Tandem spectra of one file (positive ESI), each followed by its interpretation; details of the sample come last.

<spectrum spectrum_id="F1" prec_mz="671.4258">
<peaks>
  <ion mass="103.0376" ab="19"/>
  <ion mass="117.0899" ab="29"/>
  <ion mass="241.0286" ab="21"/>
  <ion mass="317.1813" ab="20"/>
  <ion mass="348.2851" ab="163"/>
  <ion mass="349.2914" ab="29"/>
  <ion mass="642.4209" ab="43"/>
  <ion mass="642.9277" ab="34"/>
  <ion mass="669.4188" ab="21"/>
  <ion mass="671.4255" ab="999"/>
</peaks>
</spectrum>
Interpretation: By mass alone: 103.0376 C4H7O3+. tR 460 s.

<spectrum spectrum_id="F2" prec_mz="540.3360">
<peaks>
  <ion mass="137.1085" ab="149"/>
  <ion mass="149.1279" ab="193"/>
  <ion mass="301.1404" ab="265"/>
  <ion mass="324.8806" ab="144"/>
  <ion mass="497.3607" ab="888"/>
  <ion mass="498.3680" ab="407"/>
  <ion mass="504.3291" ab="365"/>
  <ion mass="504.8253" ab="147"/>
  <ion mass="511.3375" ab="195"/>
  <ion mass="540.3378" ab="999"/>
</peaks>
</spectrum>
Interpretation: By mass alone: 149.1279 C6H17N2O2+, 137.1085 C8H13N2+. tR 425 s.

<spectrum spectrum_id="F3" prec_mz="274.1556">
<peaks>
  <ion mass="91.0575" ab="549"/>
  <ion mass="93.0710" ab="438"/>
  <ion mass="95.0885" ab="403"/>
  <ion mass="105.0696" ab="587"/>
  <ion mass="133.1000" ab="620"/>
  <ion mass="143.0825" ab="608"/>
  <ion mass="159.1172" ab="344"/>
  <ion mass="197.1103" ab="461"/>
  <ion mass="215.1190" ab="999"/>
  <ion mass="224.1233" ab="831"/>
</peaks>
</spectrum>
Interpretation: By mass alone: 159.1172 C12H15+, 105.0696 C8H9+, 93.0710 C7H9+. tR 301 s.

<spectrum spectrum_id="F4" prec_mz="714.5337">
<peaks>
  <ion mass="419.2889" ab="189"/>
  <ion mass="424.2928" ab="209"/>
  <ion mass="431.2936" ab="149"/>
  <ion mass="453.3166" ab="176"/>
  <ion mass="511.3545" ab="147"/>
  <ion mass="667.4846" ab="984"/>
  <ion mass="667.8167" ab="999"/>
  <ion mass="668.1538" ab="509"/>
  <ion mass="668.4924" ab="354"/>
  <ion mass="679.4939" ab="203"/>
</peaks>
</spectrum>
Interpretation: Neutral losses: H2O + NH3 to 679.4939, C2H6O to 668.4924. tR 648 s.

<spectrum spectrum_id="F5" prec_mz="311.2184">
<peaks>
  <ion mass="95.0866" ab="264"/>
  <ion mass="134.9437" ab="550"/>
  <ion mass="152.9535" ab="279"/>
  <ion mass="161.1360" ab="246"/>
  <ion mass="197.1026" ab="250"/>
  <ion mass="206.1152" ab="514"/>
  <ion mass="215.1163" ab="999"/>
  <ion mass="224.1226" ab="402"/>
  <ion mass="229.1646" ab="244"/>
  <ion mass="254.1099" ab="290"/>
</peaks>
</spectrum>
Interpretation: Tentative composition C16H32NaO4+. Another ion of the same compound would help confirm this. Much of the strong signal is not assigned to this ion. tR 295 s.

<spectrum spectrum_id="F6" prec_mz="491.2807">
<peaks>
  <ion mass="333.1731" ab="49"/>
  <ion mass="351.1828" ab="77"/>
  <ion mass="369.1988" ab="36"/>
  <ion mass="419.2603" ab="853" assignment="C19H40NaO8+ loss of C3H4O2"/>
  <ion mass="420.2642" ab="182"/>
  <ion mass="421.2703" ab="37"/>
  <ion mass="433.2773" ab="46"/>
  <ion mass="475.3135" ab="36"/>
  <ion mass="491.2810" ab="999" assignment="precursor"/>
</peaks>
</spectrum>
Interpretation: Tentative composition C22H44NaO10+. tR 267 s.
Chance of each structure for C22H44O10 [M+Na]+: CCC(C)COCCOCCOCCOCCOCCOCCOCCOCCC(=O)O (46%) | other (54%)

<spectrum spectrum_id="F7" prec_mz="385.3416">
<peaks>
  <ion mass="107.0859" ab="153" assignment="C8H11+"/>
  <ion mass="121.1029" ab="135"/>
  <ion mass="135.1160" ab="119" assignment="C10H15+"/>
  <ion mass="175.1105" ab="84" assignment="C12H15O+"/>
  <ion mass="332.2933" ab="85" assignment="C22H38NO+ loss of 2 H2O + NH3"/>
  <ion mass="350.3031" ab="999" assignment="C22H40NO2+ loss of H2O + NH3"/>
  <ion mass="351.3056" ab="167"/>
  <ion mass="367.3300" ab="508" assignment="C22H43N2O2+ loss of H2O"/>
  <ion mass="368.3261" ab="110"/>
  <ion mass="383.2418" ab="532"/>
</peaks>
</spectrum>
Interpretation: Tentative composition C22H45N2O3+. This scan alone may not settle the call. tR 315 s.

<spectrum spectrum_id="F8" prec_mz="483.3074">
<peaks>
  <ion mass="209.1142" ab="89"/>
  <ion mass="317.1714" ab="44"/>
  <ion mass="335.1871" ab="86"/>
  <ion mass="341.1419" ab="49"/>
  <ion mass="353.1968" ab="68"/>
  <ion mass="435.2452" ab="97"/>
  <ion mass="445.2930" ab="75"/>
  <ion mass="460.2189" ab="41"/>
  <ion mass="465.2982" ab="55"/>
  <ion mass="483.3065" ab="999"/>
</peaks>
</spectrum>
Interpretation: Neutral losses: H2O to 465.2982. tR 353 s.

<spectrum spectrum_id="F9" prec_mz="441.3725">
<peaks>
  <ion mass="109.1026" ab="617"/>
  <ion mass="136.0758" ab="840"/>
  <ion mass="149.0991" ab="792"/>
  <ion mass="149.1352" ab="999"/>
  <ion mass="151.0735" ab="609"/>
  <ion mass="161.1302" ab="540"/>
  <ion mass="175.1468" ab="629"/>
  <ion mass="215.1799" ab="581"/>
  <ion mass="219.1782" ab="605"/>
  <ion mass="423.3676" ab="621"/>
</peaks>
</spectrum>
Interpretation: Composition C30H49O2+; not identified further. Much of the strong signal is not assigned to this ion. tR 441 s.

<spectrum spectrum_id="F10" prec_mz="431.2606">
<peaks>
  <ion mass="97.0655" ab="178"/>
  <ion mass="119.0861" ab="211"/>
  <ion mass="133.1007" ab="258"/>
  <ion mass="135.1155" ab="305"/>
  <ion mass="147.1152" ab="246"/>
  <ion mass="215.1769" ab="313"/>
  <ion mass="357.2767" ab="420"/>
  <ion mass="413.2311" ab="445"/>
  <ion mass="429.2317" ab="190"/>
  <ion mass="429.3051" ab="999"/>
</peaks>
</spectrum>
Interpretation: By mass alone: 119.0861 C9H11+, 97.0655 C6H9O+. tR 377 s.

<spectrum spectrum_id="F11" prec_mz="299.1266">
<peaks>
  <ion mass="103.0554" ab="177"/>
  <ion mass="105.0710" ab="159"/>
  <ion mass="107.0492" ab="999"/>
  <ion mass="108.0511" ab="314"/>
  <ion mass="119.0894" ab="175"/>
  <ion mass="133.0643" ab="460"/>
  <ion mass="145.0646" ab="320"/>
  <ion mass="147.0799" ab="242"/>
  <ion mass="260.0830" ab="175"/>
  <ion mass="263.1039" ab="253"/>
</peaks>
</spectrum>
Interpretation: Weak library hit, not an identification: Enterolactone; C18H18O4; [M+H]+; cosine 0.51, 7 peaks. Neutral losses: 2 H2O to 263.1039. By mass alone: 105.0710 C8H9+, 103.0554 C8H7+. tR 234 s.

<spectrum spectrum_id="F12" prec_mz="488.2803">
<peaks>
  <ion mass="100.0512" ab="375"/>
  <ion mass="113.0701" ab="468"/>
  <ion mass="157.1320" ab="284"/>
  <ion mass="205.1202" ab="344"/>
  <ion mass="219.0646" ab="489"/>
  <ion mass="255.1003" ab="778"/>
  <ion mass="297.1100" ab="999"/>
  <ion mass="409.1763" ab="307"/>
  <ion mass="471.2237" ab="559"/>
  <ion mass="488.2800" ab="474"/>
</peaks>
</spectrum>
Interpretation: No confident match or formula. tR 188 s.

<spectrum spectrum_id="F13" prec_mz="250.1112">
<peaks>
  <ion mass="105.0709" ab="125" assignment="C8H9+"/>
  <ion mass="107.0335" ab="94"/>
  <ion mass="107.0828" ab="98"/>
  <ion mass="134.0457" ab="683" assignment="C5H4N5+"/>
  <ion mass="165.0220" ab="246" assignment="C6H5N4S+ loss of C5H11N"/>
  <ion mass="166.0263" ab="138"/>
  <ion mass="167.0276" ab="78"/>
  <ion mass="182.0490" ab="999" assignment="C6H8N5S+ loss of C5H8"/>
  <ion mass="183.0533" ab="95"/>
  <ion mass="194.0492" ab="82" assignment="C7H8N5S+ loss of C4H8"/>
</peaks>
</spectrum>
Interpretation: Tentative composition C11H16N5S+. Likely class: Imidazopyrimidines. tR 271 s.
Chance of each structure for C11H15N5S [M+H]+: N-(3-methylbut-2-enyl)-2-methylsulfanyl-7H-purin-6-amine, CSc1nc(NCC=C(C)C)c2[nH]cnc2n1 (38%) | other (62%)

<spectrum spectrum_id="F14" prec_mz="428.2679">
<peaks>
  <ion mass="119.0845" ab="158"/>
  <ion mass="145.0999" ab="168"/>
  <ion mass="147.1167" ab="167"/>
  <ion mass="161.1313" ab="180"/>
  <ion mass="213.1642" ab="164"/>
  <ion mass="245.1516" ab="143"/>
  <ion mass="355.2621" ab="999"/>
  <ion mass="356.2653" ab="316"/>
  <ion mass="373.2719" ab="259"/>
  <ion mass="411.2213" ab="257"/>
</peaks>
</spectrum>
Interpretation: By mass alone: 147.1167 C11H15+. tR 315 s.

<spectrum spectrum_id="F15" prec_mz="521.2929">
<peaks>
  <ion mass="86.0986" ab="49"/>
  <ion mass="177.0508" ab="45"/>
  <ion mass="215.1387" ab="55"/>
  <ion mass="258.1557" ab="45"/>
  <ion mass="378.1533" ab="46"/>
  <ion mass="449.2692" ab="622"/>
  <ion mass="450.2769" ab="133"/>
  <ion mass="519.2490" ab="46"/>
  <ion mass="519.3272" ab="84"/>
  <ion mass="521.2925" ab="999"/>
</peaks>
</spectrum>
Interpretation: Not annotated. tR 255 s.

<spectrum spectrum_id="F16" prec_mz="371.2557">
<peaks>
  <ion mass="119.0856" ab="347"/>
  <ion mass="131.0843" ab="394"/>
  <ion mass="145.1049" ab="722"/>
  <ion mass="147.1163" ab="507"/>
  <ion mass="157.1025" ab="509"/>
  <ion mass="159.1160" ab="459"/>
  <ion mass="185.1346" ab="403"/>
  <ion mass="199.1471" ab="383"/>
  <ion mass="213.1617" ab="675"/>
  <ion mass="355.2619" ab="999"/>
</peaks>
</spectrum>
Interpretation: Composition C24H35O3+; not identified further. tR 266 s.

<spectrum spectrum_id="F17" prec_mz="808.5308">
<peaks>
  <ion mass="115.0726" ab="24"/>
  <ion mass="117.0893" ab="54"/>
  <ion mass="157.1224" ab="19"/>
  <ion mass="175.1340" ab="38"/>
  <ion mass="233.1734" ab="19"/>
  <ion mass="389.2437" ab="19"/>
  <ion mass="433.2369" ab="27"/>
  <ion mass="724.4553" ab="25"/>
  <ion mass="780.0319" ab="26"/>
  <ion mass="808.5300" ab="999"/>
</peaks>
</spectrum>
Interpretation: Unknown. tR 542 s.

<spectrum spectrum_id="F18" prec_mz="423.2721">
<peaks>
  <ion mass="130.0649" ab="659"/>
  <ion mass="147.1153" ab="469"/>
  <ion mass="177.1238" ab="888"/>
  <ion mass="201.1630" ab="616" assignment="C15H21+"/>
  <ion mass="293.2167" ab="507"/>
  <ion mass="319.2140" ab="453" assignment="C16H31O6+"/>
  <ion mass="323.2351" ab="556" assignment="C23H31O+"/>
  <ion mass="341.2501" ab="610" assignment="C23H33O2+ loss of CH6O4"/>
  <ion mass="369.2390" ab="512"/>
  <ion mass="405.2604" ab="999" assignment="C24H37O5+ loss of H2O"/>
</peaks>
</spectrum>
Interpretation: Composition C24H39O6+; not identified further. This scan alone may not settle the call. tR 311 s.

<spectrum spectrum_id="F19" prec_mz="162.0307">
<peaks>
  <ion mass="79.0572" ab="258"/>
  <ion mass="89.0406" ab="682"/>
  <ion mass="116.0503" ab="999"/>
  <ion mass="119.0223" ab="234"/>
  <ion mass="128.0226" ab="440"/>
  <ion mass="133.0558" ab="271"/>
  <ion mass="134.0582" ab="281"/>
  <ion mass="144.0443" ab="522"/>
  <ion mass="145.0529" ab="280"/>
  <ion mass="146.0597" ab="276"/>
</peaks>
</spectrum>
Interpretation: No confident match or formula. tR 90 s.

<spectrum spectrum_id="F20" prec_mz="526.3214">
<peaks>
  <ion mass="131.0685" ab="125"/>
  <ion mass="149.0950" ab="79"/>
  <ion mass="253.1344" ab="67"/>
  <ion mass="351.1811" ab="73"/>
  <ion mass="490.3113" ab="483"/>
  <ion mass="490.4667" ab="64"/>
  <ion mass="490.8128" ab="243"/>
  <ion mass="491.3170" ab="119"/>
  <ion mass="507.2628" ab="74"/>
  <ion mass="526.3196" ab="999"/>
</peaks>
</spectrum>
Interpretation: Unassigned. tR 389 s.

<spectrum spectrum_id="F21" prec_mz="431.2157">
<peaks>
  <ion mass="136.0751" ab="180" assignment="C8H10NO+"/>
  <ion mass="145.0296" ab="393" assignment="C9H5O2+"/>
  <ion mass="149.0603" ab="347" assignment="C9H9O2+"/>
  <ion mass="159.0933" ab="563"/>
  <ion mass="162.0551" ab="190" assignment="C9H8NO2+"/>
  <ion mass="177.0533" ab="999" assignment="C10H9O3+"/>
  <ion mass="178.0587" ab="362"/>
  <ion mass="255.1106" ab="184"/>
  <ion mass="270.1176" ab="225"/>
  <ion mass="429.2440" ab="286"/>
</peaks>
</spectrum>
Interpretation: Tentative composition C23H31N2O6+. This scan alone may not settle the call. tR 180 s.

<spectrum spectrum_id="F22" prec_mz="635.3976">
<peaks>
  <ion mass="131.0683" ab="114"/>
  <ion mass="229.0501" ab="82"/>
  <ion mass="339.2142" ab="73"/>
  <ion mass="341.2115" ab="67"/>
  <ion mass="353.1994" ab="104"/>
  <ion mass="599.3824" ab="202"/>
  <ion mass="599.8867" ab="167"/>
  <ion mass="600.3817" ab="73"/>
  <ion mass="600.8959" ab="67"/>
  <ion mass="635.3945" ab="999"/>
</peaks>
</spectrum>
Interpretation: No annotation. tR 430 s.

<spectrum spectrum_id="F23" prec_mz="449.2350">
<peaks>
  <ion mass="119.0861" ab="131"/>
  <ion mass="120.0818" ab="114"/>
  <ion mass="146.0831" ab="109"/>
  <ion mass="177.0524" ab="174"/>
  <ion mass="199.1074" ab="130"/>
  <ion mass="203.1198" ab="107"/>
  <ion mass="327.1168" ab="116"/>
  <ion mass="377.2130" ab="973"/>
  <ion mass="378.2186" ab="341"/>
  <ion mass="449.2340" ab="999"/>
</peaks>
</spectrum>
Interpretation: By mass alone: 120.0818 C8H10N+, 119.0861 C9H11+. tR 218 s.

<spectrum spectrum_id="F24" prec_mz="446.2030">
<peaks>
  <ion mass="151.0702" ab="162" assignment="C4H11N2O4+"/>
  <ion mass="153.1003" ab="237" assignment="C6H14N2NaO+"/>
  <ion mass="159.1140" ab="339"/>
  <ion mass="215.1761" ab="218"/>
  <ion mass="253.1316" ab="504"/>
  <ion mass="299.1333" ab="171"/>
  <ion mass="429.2282" ab="166"/>
  <ion mass="443.2895" ab="999"/>
  <ion mass="444.2888" ab="522"/>
  <ion mass="446.2027" ab="374" assignment="precursor"/>
</peaks>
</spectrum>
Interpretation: Tentative composition C24H29N3NaO4+. Another ion of the same compound would help confirm this. tR 332 s.

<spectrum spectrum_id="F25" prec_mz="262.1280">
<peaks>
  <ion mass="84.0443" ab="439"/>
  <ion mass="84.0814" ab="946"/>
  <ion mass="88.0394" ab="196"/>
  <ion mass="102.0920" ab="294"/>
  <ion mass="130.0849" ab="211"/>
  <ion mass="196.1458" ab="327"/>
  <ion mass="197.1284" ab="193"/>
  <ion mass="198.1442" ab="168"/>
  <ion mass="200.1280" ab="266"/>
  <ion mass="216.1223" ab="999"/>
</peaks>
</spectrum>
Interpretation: Likely formula C11H19NO6 ([M+H]+, ion C11H20NO6+). tR 38 s.

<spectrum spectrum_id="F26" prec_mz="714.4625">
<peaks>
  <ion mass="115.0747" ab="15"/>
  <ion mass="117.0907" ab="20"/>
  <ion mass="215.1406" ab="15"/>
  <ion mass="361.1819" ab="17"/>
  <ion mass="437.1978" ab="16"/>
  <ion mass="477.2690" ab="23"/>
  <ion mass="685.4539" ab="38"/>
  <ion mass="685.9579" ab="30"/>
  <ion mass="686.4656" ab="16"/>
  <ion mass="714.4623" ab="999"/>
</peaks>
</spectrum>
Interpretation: Neutral losses: CO to 686.4656. tR 498 s.

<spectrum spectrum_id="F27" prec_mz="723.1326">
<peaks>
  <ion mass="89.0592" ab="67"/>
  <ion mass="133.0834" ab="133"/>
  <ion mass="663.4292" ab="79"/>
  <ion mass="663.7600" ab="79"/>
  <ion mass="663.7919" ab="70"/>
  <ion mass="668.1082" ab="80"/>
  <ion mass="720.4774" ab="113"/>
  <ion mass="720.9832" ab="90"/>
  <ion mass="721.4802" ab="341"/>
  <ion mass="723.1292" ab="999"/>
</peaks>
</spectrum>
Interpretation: By mass alone: 89.0592 C4H9O2+. Often a marker: 89.0592 (polyethylene glycol unit); isomers are possible. tR 537 s.

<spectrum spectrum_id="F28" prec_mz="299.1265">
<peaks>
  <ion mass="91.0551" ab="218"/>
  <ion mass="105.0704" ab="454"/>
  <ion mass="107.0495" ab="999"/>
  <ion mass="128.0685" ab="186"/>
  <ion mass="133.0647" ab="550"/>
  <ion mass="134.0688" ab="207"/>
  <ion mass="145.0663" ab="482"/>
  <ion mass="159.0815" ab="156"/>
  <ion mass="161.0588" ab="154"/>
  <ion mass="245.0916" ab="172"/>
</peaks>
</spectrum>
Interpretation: Composition C18H19O4+; not identified further. tR 273 s.

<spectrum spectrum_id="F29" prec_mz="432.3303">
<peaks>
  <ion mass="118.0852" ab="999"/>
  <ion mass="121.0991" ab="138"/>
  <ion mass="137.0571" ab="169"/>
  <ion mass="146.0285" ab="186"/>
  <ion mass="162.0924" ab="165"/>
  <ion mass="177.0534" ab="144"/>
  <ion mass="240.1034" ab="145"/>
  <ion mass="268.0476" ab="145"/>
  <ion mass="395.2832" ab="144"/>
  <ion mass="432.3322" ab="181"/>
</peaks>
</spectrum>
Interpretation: Tentative formulas, best first: C23H46NO6+, score 0.19. By mass alone: 118.0852 C5H12NO2+. tR 262 s.

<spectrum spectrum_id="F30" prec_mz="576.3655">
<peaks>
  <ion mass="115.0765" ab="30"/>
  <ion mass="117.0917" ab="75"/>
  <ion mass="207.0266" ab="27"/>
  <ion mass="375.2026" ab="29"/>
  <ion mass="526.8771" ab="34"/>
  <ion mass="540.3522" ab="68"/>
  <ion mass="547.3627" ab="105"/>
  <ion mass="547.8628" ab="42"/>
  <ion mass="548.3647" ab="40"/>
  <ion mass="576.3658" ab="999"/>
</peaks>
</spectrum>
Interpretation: By mass alone: 117.0917 C6H13O2+, 115.0765 C6H11O2+. tR 449 s.

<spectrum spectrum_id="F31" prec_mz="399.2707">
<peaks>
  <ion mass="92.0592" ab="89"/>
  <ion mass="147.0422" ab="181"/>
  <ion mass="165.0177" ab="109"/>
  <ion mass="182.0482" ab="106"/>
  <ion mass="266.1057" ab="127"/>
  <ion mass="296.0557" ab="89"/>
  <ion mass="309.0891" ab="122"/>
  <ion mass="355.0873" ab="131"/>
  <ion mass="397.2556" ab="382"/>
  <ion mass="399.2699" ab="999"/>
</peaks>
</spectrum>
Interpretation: No annotation. tR 215 s.

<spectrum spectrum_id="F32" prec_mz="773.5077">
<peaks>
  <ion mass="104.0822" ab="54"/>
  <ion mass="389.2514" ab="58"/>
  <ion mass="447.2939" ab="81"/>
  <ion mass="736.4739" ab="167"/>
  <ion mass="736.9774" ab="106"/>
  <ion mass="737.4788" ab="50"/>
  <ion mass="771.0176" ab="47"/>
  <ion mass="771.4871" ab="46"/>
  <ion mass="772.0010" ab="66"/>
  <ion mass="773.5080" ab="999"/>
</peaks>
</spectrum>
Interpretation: By mass alone: 104.0822 C3H10N3O+. tR 499 s.

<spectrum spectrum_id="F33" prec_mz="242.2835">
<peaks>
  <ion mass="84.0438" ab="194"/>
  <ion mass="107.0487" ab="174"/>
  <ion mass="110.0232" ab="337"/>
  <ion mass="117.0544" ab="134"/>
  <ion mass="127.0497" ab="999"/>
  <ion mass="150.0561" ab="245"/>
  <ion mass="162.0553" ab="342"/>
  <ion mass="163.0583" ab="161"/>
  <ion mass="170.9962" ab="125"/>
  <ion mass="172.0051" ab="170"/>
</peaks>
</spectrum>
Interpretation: Tentative composition C16H36N+. Much of the strong signal is not assigned to this ion. tR 32 s.

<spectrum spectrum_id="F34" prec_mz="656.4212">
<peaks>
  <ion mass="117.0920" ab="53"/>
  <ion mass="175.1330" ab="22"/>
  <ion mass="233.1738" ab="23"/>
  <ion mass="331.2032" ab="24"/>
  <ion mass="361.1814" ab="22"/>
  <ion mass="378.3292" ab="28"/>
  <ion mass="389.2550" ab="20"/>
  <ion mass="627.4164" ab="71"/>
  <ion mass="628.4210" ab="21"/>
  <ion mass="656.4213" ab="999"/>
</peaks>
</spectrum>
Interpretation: By mass alone: 117.0920 C6H13O2+. tR 473 s.

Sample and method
Organism: Mus musculus
MS platform: maXis
Material: feces
Method: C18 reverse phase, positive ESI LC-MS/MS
Time: d1 before treatment
Treatment stage: Pre-treatment
Treatment: 6SL in drinking water
Keywords: Metabolomics
